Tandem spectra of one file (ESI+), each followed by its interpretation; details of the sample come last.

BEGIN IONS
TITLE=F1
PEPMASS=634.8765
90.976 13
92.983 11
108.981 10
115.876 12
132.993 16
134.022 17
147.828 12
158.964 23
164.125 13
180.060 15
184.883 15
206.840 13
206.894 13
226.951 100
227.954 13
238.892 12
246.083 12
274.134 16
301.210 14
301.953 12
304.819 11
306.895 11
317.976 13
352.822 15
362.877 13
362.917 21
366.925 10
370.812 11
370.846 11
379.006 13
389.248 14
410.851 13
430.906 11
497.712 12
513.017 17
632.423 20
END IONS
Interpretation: Reads as inorganic or metal-containing ion. Retention time: 13.2 min.

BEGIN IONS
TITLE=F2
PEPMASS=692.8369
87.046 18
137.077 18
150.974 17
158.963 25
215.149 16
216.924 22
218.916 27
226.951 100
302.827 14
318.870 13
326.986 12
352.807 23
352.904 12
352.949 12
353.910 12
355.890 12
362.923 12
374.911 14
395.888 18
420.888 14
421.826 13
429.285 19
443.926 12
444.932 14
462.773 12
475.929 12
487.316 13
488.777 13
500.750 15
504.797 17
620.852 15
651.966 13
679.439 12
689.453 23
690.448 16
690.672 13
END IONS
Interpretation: Reads as inorganic or metal-containing ion. Retention time: 13.2 min.

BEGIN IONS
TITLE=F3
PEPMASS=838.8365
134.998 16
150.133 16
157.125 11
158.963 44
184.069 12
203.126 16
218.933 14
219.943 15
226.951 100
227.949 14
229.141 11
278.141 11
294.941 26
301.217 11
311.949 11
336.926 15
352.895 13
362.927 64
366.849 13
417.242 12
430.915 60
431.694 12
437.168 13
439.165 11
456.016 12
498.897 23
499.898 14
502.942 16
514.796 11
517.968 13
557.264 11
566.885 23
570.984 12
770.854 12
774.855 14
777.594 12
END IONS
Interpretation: Reads as salt cluster ion (C12H8O20F6Na11+). A better scan would help confirm this. Retention time: 13.2 min.

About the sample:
Species: Mus musculus
Instrument: maXis
Run details: blank or medium control
Method: C18 reverse phase, ESI positive, maXis impact HD
Material: duodenum tissue
Extract: methanol-water (7:3)
Study: GF vs. SPF Mouse Duodenum
